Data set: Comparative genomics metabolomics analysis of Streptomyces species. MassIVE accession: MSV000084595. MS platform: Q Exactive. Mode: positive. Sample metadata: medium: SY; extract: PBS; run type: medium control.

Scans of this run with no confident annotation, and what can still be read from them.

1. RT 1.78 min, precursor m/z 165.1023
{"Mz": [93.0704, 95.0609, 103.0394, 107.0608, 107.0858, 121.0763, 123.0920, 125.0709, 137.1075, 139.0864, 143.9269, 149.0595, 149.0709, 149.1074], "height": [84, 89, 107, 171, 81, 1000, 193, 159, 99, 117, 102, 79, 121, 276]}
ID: Likely formula C9H12N2O ([M+H]+, ion C9H13N2O+). This scan alone may not settle the call. (p = 0.78).
Assigned peaks: 93.0704 C7H9+ (loss of C2H4N2O) | 95.0609 C5H7N2+ (loss of C4H6O) | 107.0608 C6H7N2+ (loss of C3H6O) | 107.0858 C8H11+ (loss of CH2N2O) | 121.0763 C7H9N2+ (loss of C2H4O) | 123.0920 C7H11N2+ (loss of C2H2O) | 125.0709 C6H9N2O+ (loss of C3H4) | 137.1075 C8H13N2+ (loss of CO) | 139.0864 C7H11N2O+ (loss of C2H2) | 149.0709 C8H9N2O+ (loss of CH4)

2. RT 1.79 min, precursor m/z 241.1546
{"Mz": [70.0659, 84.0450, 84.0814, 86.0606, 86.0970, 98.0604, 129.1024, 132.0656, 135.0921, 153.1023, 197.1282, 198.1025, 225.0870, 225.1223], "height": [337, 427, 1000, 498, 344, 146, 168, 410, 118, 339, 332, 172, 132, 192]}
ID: Likely formula C12H20N2O3 ([M+H]+, ion C12H21N2O3+). (p = 0.77).
Assigned peaks: 70.0659 C4H8N+ | 84.0450 C4H6NO+ | 84.0814 C5H10N+ | 86.0606 C4H8NO+ | 86.0970 C5H12N+ | 98.0604 C5H8NO+ | 129.1024 C6H13N2O+ | 132.0656 C5H10NO3+ | 135.0921 C8H11N2+ | 153.1023 C8H13N2O+ (loss of C4H8O2) | 197.1282 C10H17N2O2+ (loss of C2H4O)

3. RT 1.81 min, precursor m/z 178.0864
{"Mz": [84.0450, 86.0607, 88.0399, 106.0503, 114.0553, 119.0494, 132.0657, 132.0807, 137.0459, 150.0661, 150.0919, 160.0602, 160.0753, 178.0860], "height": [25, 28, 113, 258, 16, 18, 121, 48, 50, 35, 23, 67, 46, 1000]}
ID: Tentative composition C10H12NO2+. This scan alone may not settle the call.

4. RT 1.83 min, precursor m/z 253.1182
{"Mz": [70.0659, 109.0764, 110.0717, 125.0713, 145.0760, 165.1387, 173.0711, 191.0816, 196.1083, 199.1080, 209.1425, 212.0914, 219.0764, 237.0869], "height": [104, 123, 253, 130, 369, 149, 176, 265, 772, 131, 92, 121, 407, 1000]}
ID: Tentative composition C12H17N2O4+. (p = 0.53).
Assigned peaks: 70.0659 C4H8N+ | 109.0764 C6H9N2+ | 125.0713 C6H9N2O+ | 145.0760 C9H9N2+ | 165.1387 C10H17N2+ (loss of C2O4) | 173.0711 C10H9N2O+ (loss of C2H8O3) | 191.0816 C10H11N2O2+ (loss of C2H6O2) | 199.1080 C9H15N2O3+ (loss of C3H2O) | 212.0914 C10H14NO4+ (loss of C2H3N) | 219.0764 C11H11N2O3+ (loss of CH6O) | 237.0869 C11H13N2O4+ (loss of CH4)

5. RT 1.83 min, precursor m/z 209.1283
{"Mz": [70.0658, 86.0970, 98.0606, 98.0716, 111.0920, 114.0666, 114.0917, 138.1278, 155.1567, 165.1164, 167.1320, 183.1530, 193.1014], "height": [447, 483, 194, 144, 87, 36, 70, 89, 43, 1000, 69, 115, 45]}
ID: The ion is C11H17N2O2+.

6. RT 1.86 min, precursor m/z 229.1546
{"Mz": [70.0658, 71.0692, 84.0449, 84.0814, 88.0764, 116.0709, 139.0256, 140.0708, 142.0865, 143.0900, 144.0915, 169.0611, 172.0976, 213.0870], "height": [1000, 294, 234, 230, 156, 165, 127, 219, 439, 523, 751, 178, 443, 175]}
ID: Tentative composition C11H21N2O3+. (p = 0.57).
Assigned peaks: 70.0658 C4H8N+ | 84.0449 C4H6NO+ | 84.0814 C5H10N+ | 88.0764 C4H10NO+ | 116.0709 C5H10NO2+ | 140.0708 C7H10NO2+ (loss of C4H11NO) | 142.0865 C7H12NO2+ (loss of C4H9NO) | 172.0976 C8H14NO3+ (loss of C3H7N)

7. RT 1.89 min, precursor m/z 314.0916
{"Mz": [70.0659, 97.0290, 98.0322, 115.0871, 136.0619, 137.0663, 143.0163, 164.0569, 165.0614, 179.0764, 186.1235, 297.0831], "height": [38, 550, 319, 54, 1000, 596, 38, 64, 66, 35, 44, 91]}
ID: [M+H]+ of C11H15N5O4S; probably 5'-Deoxy-5'-(methylsulfinyl)adenosine, C[S+]([O-])CC1OC(n2cnc3c(N)ncnc32)C(O)C1O or a near isomer. Likely class: 5'-deoxyribonucleosides. (p = 0.71).
Assigned peaks: 97.0290 C5H5O2+ | 115.0871 C5H11N2O+ | 136.0619 C5H6N5+ | 164.0569 C6H6N5O+ | 186.1235 C8H16N3O2+
Possible structures for C11H15N5O4S [M+H]+ (probability): 5'-Deoxy-5'-(methylsulfinyl)adenosine, C[S+]([O-])CC1OC(n2cnc3c(N)ncnc32)C(O)C1O: 36% | other: 64%

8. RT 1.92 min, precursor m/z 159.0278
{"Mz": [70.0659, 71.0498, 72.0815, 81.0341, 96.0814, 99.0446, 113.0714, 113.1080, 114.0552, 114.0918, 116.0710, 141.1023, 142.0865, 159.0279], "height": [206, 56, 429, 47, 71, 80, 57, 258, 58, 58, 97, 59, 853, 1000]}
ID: Likely inorganic or metal-containing ion. This scan alone may not settle the call. (p = 0.78)

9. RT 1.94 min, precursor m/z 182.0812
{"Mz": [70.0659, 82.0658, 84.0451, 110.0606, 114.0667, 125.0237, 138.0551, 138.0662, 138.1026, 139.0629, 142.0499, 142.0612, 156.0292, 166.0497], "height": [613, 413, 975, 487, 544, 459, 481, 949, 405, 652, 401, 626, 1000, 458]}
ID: Likely formula C9H11NO3 ([M+H]+, ion C9H12NO3+). (p = 0.78).
Assigned peaks: 70.0659 C4H8N+ | 82.0658 C5H8N+ | 84.0451 C4H6NO+ (loss of C5H6O2) | 110.0606 C6H8NO+ (loss of C3H4O2) | 125.0237 C6H5O3+ (loss of C3H7N) | 138.0551 C7H8NO2+ (loss of C2H4O) | 139.0629 C7H9NO2+• | 142.0499 C6H8NO3+ (loss of C3H4) | 166.0497 C8H8NO3+ (loss of CH4)

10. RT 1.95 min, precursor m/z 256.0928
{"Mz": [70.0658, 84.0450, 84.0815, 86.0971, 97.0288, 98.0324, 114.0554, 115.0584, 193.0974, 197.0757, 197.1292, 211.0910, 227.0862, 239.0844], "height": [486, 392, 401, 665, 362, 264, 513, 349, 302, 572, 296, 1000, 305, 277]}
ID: The ion is C10H14N3O5+. This scan alone may not settle the call.

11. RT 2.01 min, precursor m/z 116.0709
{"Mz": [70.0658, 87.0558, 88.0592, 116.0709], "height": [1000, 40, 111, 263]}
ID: Likely formula C5H9NO2 ([M+H]+, ion C5H10NO2+). Likely class: Carboxylic acids and derivatives. (p = 0.77).
Assigned peaks: 70.0658 C4H8N+ (loss of CH2O2) | 116.0709 precursor
Possible structures for C5H9NO2 [M+H]+ (probability): Proline, O=C(O)C1CCCN1: 17% | Allylglycine, C=CCC(N)C(=O)O: 3% | other: 80%

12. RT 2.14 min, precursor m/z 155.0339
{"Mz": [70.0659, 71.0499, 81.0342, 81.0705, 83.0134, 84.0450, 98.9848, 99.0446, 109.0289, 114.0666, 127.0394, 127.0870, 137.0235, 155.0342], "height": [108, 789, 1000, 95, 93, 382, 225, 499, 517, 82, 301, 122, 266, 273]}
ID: Losses from the precursor: H2O to 137.0235, CO to 127.0394, CH2O2 to 109.0289, C2H2O3 to 81.0342. By mass alone: 127.0394 C6H7O3+, 109.0289 C6H5O2+, 99.0446 C5H7O2+, 83.0134 C4H3O2+, 81.0342 C5H5O+, 71.0499 C4H7O+.

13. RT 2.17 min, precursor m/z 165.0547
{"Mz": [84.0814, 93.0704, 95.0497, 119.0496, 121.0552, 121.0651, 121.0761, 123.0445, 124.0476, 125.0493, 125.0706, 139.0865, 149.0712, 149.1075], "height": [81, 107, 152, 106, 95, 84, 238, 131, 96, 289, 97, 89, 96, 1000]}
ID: Tentative composition C9H9O3+. Some main peaks are unassigned, so the spectrum may be mixed.

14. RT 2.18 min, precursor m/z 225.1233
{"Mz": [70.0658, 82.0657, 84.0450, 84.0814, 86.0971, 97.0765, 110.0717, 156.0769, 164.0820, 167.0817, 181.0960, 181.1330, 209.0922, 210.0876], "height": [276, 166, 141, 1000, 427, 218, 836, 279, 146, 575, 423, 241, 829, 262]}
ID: Likely formula C11H16N2O3 ([M+H]+, ion C11H17N2O3+). This scan alone may not settle the call. (p = 0.75).
Assigned peaks: 70.0658 C4H8N+ | 82.0657 C5H8N+ | 84.0450 C4H6NO+ | 84.0814 C5H10N+ | 86.0971 C5H12N+ | 97.0765 C5H9N2+ | 167.0817 C8H11N2O2+ (loss of C3H6O) | 181.1330 C10H17N2O+ (loss of CO2) | 209.0922 C10H13N2O3+ (loss of CH4)

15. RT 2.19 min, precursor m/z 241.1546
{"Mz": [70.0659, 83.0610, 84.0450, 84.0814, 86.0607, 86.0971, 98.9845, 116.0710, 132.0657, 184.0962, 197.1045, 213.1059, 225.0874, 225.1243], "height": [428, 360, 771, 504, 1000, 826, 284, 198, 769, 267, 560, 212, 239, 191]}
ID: Likely formula C12H20N2O3 ([M+H]+, ion C12H21N2O3+). (p = 0.74).
Assigned peaks: 70.0659 C4H8N+ | 83.0610 C4H7N2+ | 84.0450 C4H6NO+ | 84.0814 C5H10N+ | 86.0607 C4H8NO+ | 86.0971 C5H12N+ | 116.0710 C5H10NO2+ | 132.0657 C5H10NO3+ | 184.0962 C9H14NO3+ (loss of C3H7N) | 197.1045 C10H15NO3+• | 225.1243 C11H17N2O3+ (loss of CH4)
Possible structures (probability): Tetrabarbital, CCCC(CC)C1(CC)C(=O)NC(=O)NC1=O as [M+H]+: 34% | Gln-C7:0, CCCCCCC(=O)NC(CCC(N)=O)C(=O)O as [M+H-H2O]+: 6% | other: 60%

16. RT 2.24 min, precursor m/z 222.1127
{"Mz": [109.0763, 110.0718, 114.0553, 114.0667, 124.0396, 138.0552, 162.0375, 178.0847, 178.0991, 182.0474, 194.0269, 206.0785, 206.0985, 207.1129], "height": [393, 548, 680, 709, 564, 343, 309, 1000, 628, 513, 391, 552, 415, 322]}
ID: Tentative composition C12H16NO3+. (p = 0.57).
Assigned peaks: 114.0553 C5H8NO2+ | 124.0396 C6H6NO2+ (loss of C6H10O) | 138.0552 C7H8NO2+ (loss of C5H8O) | 178.0991 C11H14O2+•

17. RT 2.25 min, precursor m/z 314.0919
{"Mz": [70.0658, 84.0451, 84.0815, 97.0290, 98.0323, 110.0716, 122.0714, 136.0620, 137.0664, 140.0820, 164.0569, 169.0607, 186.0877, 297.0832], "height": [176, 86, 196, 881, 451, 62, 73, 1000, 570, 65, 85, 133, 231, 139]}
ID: [M+H]+ of C11H15N5O4S; a weak lead is 5'-Deoxy-5'-(methylsulfinyl)adenosine, C[S+]([O-])CC1OC(n2cnc3c(N)ncnc32)C(O)C1O or something close to it. Likely class: 5'-deoxyribonucleosides. (p = 0.69).
Assigned peaks: 70.0658 C4H8N+ | 84.0451 C4H6NO+ | 84.0815 C5H10N+ | 97.0290 C5H5O2+ | 110.0716 C5H8N3+ | 122.0714 C6H8N3+ | 136.0620 C5H6N5+ | 140.0820 C6H10N3O+ | 164.0569 C6H6N5O+ | 169.0607 C7H9N2O3+ | 186.0877 C7H12N3O3+
Possible structures for C11H15N5O4S [M+H]+ (probability): 5'-Deoxy-5'-(methylsulfinyl)adenosine, C[S+]([O-])CC1OC(n2cnc3c(N)ncnc32)C(O)C1O: 35% | other: 65%

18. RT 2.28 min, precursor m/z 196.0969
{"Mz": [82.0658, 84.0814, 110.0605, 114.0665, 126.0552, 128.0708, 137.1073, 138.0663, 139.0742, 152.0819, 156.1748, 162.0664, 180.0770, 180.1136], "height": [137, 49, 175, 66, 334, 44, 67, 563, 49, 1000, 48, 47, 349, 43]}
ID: Tentative composition C10H14NO3+.

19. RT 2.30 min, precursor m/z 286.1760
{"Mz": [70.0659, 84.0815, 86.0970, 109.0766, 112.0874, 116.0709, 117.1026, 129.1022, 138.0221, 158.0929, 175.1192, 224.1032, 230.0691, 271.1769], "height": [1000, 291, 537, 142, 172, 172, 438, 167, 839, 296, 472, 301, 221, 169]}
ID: Likely formula C13H23N3O4 ([M+H]+, ion C13H24N3O4+). This scan alone may not settle the call. (p = 0.79).
Assigned peaks: 70.0659 C4H8N+ | 84.0815 C5H10N+ | 86.0970 C5H12N+ | 109.0766 C6H9N2+ | 112.0874 C5H10N3+ | 116.0709 C5H10NO2+ | 117.1026 C5H13N2O+ | 129.1022 C6H13N2O+ | 158.0929 C6H12N3O2+ | 224.1032 C10H14N3O3+ (loss of C3H10O)

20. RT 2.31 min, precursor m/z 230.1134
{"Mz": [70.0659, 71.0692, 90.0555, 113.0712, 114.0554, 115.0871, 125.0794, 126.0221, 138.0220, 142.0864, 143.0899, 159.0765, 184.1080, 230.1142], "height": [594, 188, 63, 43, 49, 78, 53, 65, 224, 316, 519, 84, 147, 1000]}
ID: The ion is C9H16N3O4+. Likely class: Carboxylic acids and derivatives. This scan alone may not settle the call. (p = 0.97).
Assigned peaks: 70.0659 C4H8N+ | 90.0555 C3H8NO2+ | 113.0712 C5H9N2O+ | 114.0554 C5H8NO2+ | 115.0871 C5H11N2O+ | 142.0864 C7H12NO2+ (loss of C2H4N2O2) | 159.0765 C6H11N2O3+ (loss of C3H5NO) | 184.1080 C8H14N3O2+ (loss of CH2O2) | 230.1142 precursor

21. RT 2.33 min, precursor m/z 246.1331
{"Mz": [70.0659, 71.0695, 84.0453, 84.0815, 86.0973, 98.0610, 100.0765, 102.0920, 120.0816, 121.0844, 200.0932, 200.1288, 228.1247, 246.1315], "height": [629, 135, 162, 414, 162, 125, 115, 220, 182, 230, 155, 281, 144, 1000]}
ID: Losses from the precursor: CH2O2 to 200.1288, C6H10O4 to 100.0765, C6H10O5 to 84.0815. By mass alone: 120.0816 C8H10N+, 102.0920 C5H12NO+, 100.0765 C5H10NO+, 84.0815 C5H10N+. Often a marker: 120.0816 (phenylalanine immonium), 84.0815 (lysine or pipecolate immonium); isomers are possible.

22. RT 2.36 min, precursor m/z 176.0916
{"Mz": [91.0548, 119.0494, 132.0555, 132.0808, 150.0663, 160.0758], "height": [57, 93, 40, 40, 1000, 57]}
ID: Tentative composition C7H14NO4+. This scan alone may not settle the call. Some main peaks are unassigned, so the spectrum may be mixed.

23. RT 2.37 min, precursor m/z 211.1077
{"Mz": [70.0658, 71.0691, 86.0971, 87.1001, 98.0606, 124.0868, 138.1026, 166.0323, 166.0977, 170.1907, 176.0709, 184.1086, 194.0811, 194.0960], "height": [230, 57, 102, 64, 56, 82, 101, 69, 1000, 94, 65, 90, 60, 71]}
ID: Tentative composition C10H15N2O3+.

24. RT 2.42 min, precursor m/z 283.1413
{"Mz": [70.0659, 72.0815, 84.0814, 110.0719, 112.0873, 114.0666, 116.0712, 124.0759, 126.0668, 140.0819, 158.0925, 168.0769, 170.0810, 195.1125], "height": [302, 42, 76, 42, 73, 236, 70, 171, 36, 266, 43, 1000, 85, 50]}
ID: Likely formula C12H18N4O4 ([M+H]+, ion C12H19N4O4+). (p = 0.74).
Assigned peaks: 70.0659 C4H8N+ | 72.0815 C4H10N+ | 84.0814 C5H10N+ | 110.0719 C5H8N3+ | 112.0873 C5H10N3+ | 114.0666 C4H8N3O+ | 124.0759 C7H10NO+ | 140.0819 C6H10N3O+ | 158.0925 C6H12N3O2+ | 168.0769 C7H10N3O2+ | 195.1125 C10H15N2O2+ (loss of C2H4N2O2)

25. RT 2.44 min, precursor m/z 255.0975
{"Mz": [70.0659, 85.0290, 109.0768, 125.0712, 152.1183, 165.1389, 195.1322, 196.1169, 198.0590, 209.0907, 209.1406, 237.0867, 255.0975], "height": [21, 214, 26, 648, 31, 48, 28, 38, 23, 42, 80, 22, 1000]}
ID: Tentative composition C11H15N2O5+. (p = 0.63).
Assigned peaks: 85.0290 C4H5O2+ | 109.0768 C6H9N2+ | 125.0712 C6H9N2O+ | 255.0975 precursor

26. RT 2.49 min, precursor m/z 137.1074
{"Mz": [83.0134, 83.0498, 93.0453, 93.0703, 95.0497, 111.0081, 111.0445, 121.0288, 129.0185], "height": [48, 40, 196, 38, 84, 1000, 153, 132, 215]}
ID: Tentative composition C8H13N2+. This scan alone may not settle the call. Some main peaks are unassigned, so the spectrum may be mixed.

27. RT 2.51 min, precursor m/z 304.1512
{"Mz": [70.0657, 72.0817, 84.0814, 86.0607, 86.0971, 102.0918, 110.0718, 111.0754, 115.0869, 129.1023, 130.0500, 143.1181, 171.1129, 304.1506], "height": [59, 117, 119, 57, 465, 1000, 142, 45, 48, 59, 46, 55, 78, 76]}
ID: Likely formula C12H21N3O6 ([M+H]+, ion C12H22N3O6+). This scan alone may not settle the call. (p = 0.81).
Assigned peaks: 70.0657 C4H8N+ | 72.0817 C4H10N+ | 84.0814 C5H10N+ | 86.0607 C4H8NO+ | 86.0971 C5H12N+ | 102.0918 C5H12NO+ | 110.0718 C5H8N3+ | 115.0869 C5H11N2O+ | 129.1023 C6H13N2O+ | 130.0500 C5H8NO3+ | 143.1181 C7H15N2O+ | 171.1129 C8H15N2O2+ | 304.1506 precursor

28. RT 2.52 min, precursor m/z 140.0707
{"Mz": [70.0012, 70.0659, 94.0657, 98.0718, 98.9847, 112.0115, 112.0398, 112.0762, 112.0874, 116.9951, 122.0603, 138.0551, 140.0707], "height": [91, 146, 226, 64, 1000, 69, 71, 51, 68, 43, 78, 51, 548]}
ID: The ion is C7H10NO2+.

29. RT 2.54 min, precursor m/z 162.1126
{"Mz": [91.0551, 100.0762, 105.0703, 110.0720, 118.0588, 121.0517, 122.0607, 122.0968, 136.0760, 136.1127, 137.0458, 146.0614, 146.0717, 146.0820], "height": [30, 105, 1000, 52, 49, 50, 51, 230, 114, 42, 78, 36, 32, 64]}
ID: Tentative composition C7H16NO3+. This scan alone may not settle the call. Some main peaks are unassigned, so the spectrum may be mixed.
